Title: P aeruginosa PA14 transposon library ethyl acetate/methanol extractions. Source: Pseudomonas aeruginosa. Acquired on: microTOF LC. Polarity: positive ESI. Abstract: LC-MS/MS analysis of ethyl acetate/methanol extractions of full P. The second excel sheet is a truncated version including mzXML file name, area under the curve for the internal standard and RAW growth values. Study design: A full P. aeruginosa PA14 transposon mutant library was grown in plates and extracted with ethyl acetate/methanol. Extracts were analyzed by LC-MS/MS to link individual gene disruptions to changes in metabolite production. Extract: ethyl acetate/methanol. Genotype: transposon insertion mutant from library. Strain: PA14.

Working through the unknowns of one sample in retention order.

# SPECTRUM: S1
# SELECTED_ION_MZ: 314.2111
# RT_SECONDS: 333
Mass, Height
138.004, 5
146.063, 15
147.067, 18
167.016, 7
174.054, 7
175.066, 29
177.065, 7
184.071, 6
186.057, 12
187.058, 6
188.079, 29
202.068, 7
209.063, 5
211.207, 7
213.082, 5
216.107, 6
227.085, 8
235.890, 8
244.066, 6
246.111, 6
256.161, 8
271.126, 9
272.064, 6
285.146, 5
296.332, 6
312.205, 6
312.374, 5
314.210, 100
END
Best ion formula, uncertain: C20H28NO2+. This scan alone may not settle the call.

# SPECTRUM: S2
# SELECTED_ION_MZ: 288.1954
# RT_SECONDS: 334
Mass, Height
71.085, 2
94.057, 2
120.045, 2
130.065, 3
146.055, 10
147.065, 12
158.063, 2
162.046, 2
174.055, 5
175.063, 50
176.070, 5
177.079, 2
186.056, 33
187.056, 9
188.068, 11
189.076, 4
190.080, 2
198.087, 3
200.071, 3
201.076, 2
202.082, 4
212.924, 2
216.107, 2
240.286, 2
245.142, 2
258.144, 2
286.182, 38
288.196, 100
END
The ion is C18H26NO2+.

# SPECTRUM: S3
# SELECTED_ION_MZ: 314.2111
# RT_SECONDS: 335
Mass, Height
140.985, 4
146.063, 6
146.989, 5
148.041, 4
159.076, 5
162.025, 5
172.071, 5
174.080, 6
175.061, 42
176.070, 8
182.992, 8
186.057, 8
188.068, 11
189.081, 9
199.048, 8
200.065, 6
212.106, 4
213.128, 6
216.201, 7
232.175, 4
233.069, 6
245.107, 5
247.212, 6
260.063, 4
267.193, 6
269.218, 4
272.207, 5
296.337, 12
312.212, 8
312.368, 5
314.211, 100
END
Best ion formula, uncertain: C20H28NO2+.

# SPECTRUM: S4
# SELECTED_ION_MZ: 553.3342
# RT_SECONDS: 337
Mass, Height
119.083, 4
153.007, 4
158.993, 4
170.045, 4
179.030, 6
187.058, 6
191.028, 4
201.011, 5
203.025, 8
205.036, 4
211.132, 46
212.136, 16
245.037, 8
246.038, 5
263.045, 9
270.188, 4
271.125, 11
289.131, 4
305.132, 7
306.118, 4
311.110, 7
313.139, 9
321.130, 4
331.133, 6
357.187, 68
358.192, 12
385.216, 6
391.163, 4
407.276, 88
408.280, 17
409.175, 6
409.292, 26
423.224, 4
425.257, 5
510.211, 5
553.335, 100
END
Best ion formula, uncertain: C28H50NaO9+. This scan alone may not settle the call. (p = 0.58).
Possible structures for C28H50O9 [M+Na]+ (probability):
  CCCCCCC=CCC(CC(=O)OC(CCCCCCC)CC(=O)O)OC1OC(C)C(O)C(O)C1O 0.11
  CCCCCCCC=CC(CC(=O)O)OC(=O)CC(CCCCCCC)OC1OC(C)C(O)C(O)C1O (in silico) 0.03
  something else 0.86
Peak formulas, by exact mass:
  m/z 553.335 C28H50NaO9+ (precursor)
  m/z 425.257 C23H37O7+
  m/z 407.276 C22H40NaO5+
  m/z 385.216 C18H34NaO7+
  m/z 331.133 C13H24NaO8+
  m/z 321.130 C15H22NaO6+
  m/z 311.110 C13H20NaO7+
  m/z 289.131 C13H21O7+
  m/z 205.036 C7H9O7+
  m/z 179.030 C7H8NaO4+
  m/z 158.993 C5H3O6+

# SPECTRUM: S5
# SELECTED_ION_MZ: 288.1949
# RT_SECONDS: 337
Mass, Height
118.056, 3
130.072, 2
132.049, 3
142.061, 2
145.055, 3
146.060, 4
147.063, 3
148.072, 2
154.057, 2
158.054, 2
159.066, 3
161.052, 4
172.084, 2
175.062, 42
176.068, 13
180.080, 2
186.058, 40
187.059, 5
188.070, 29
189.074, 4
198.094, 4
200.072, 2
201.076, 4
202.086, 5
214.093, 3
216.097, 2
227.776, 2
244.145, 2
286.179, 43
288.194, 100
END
The ion is C18H26NO2+.

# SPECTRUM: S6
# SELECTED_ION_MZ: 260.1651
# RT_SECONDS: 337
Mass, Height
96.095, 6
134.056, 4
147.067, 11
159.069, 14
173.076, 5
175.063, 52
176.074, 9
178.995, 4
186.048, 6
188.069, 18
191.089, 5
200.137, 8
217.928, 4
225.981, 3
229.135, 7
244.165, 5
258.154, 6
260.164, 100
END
Ion C16H22NO2+, likely [M+H]+ of C16H21NO2; structure open. (p = 0.89).
Possible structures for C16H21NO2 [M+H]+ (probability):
  2-heptyl-3-hydroxy-4(1H)-Quinolone, CCCCCCCc1nc2ccccc2c(O)c1O 0.44
  something else 0.56
Peak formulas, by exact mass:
  m/z 260.164 C16H22NO2+ (precursor)
  m/z 188.069 C11H10NO2+ loss of C5H12

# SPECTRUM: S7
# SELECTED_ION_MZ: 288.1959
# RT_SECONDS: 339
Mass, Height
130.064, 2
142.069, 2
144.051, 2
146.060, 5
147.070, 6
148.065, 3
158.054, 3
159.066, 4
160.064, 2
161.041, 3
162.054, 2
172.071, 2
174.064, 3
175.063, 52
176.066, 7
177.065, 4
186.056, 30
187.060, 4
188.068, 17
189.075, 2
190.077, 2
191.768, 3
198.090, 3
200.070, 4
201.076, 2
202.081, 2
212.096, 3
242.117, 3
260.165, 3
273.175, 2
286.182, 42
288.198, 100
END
Best ion formula, uncertain: C18H26NO2+. This scan alone may not settle the call.

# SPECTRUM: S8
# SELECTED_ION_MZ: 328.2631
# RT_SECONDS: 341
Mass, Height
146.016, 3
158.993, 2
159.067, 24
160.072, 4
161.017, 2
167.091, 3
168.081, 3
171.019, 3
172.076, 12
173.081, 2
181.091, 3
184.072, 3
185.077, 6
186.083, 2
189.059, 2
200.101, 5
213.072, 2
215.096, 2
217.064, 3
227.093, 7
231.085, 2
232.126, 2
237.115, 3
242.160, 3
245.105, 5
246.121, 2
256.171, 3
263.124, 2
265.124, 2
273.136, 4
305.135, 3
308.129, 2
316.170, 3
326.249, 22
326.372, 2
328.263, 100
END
Best ion formula, uncertain: C22H34NO+. This scan alone may not settle the call.

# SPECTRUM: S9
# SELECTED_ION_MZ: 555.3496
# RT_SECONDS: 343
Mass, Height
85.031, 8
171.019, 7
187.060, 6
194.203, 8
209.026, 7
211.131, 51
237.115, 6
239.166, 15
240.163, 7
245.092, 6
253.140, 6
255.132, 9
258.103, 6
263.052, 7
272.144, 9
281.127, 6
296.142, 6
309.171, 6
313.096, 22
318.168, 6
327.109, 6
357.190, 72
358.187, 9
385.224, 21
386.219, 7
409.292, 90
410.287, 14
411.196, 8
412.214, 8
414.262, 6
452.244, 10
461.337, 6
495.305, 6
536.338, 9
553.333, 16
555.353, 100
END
Tentatively CCCCCCCCCC(CC(=O)O)OC(=O)CC(CCCCCCC)OC1OC(C)C(O)C(O)C1O or a related isomer (C28H52O9, [M+Na]+). This scan alone may not settle the call. (p = 0.50).
Possible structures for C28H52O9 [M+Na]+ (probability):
  CCCCCCCCCC(CC(=O)O)OC(=O)CC(CCCCCCC)OC1OC(C)C(O)C(O)C1O 0.34
  CCCCCCCCCC(CC(=O)OC(CCCCCCC)CC(=O)O)OC1OC(C)C(O)C(O)C1O 0.11
  something else 0.55
Peak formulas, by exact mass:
  m/z 555.353 C28H52NaO9+ (precursor)
  m/z 411.196 C19H32NaO8+
  m/z 409.292 C22H42NaO5+
  m/z 385.224 C20H33O7+
  m/z 309.171 C15H26NaO5+
  m/z 253.140 C12H22NaO4+
  m/z 239.166 C14H23O3+
  m/z 237.115 C13H17O4+
  m/z 187.060 C8H11O5+

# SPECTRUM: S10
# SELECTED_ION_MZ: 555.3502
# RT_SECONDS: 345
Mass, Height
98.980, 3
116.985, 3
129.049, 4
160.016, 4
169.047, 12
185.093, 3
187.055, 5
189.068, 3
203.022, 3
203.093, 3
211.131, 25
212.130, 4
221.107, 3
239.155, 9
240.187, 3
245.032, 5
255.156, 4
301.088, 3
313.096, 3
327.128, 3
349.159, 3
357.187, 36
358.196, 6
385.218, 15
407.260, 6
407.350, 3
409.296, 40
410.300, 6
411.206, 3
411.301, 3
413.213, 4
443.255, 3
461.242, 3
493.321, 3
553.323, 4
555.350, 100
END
Tentatively CCCCCCCCCC(CC(=O)O)OC(=O)CC(CCCCCCC)OC1OC(C)C(O)C(O)C1O or a related isomer (C28H52O9, [M+Na]+). Class: Fatty Acyls. This scan alone may not settle the call. (p = 0.51).
Possible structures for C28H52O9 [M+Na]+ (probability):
  CCCCCCCCCC(CC(=O)O)OC(=O)CC(CCCCCCC)OC1OC(C)C(O)C(O)C1O 0.36
  CCCCCCCCCC(CC(=O)OC(CCCCCCC)CC(=O)O)OC1OC(C)C(O)C(O)C1O 0.09
  something else 0.55
Peak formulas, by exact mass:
  m/z 555.350 C28H52NaO9+ (precursor)
  m/z 413.213 C19H34NaO8+
  m/z 203.093 C9H15O5+
  m/z 169.047 C6H10NaO4+

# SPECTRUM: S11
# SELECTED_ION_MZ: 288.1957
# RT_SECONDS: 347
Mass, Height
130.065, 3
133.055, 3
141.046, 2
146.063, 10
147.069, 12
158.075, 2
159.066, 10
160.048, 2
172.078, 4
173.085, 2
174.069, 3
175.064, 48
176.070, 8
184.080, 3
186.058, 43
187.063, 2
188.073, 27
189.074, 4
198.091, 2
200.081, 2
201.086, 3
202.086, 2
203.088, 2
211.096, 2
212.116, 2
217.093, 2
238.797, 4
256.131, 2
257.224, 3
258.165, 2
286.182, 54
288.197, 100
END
The ion is C18H26NO2+.

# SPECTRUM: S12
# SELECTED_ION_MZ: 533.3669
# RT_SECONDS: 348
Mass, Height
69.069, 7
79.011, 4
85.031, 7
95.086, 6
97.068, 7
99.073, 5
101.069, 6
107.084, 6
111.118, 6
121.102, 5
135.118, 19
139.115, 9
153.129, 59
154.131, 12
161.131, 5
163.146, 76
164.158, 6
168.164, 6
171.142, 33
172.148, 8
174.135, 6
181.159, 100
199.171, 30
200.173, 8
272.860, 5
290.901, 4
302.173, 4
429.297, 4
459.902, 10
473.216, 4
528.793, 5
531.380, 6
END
Tentatively CCCCCCCCCC(CC(=O)OC(CCCCCCC)CC(=O)O)OC1OC(C)C(O)C(O)C1O or a related isomer (C28H52O9, [M+H]+). Class: Fatty Acyls. (p = 0.52).
Possible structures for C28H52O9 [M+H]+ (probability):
  CCCCCCCCCC(CC(=O)OC(CCCCCCC)CC(=O)O)OC1OC(C)C(O)C(O)C1O 0.26
  CCCCCCCCCC(CC(=O)O)OC(=O)CC(CCCCCCC)OC1OC(C)C(O)C(O)C1O 0.18
  something else 0.56
Peak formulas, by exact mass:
  m/z 429.297 C27H41O4+
  m/z 199.171 C12H23O2+
  m/z 181.159 C12H21O+
  m/z 163.146 C12H19+
  m/z 161.131 C12H17+
  m/z 153.129 C10H17O+
  m/z 135.118 C10H15+
  m/z 121.102 C9H13+
  m/z 111.118 C8H15+
  m/z 107.084 C8H11+
  m/z 95.086 C7H11+
  m/z 69.069 C5H9+

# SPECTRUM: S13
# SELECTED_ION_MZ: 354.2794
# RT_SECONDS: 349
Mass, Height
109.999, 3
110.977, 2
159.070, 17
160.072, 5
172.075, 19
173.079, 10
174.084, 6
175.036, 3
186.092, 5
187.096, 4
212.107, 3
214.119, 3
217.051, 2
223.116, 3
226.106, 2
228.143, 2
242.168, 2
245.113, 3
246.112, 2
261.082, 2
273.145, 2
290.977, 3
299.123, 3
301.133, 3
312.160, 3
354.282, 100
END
Best ion formula, uncertain: C24H36NO+. This scan alone may not settle the call.

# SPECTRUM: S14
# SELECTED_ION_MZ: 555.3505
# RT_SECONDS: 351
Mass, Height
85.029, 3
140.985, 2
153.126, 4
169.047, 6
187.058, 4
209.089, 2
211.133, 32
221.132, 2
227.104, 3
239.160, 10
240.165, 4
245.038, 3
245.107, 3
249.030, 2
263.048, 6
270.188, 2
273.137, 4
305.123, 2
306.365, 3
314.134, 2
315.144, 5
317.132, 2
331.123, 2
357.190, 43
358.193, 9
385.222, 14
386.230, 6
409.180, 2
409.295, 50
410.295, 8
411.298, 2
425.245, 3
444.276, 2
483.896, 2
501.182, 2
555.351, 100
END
Tentatively CCCCCCCCCC(CC(=O)O)OC(=O)CC(CCCCCCC)OC1OC(C)C(O)C(O)C1O or a related isomer (C28H52O9, [M+Na]+). Class: Fatty Acyls. (p = 0.52).
Possible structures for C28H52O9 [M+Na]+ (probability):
  CCCCCCCCCC(CC(=O)O)OC(=O)CC(CCCCCCC)OC1OC(C)C(O)C(O)C1O 0.40
  CCCCCCCCCC(CC(=O)OC(CCCCCCC)CC(=O)O)OC1OC(C)C(O)C(O)C1O 0.15
  something else 0.45
Peak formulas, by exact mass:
  m/z 555.351 C28H52NaO9+ (precursor)
  m/z 239.160 C12H24NaO3+
  m/z 169.047 C6H10NaO4+
  m/z 85.029 C4H5O2+

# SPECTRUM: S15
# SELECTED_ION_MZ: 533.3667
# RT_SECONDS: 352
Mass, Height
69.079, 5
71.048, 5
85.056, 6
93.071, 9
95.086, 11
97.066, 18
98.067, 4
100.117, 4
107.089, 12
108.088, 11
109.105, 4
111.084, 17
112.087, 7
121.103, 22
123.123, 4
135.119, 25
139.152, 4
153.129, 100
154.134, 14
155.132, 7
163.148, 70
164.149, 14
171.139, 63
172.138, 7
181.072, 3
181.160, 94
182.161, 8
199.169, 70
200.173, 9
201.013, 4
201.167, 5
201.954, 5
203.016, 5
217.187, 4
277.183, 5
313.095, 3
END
Tentatively CCCCCCCCCC(CC(=O)OC(CCCCCCC)CC(=O)O)OC1OC(C)C(O)C(O)C1O or a related isomer (C28H52O9, [M+H]+). Class: Fatty Acyls. (p = 0.52).
Possible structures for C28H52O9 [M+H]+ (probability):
  CCCCCCCCCC(CC(=O)OC(CCCCCCC)CC(=O)O)OC1OC(C)C(O)C(O)C1O 0.26
  CCCCCCCCCC(CC(=O)O)OC(=O)CC(CCCCCCC)OC1OC(C)C(O)C(O)C1O 0.18
  something else 0.56
Peak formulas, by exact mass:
  m/z 199.169 C12H23O2+
  m/z 181.160 C12H21O+
  m/z 171.139 C10H19O2+
  m/z 163.148 C12H19+
  m/z 153.129 C10H17O+
  m/z 121.103 C9H13+
  m/z 97.066 C6H9O+
  m/z 95.086 C7H11+
  m/z 93.071 C7H9+
  m/z 71.048 C4H7O+
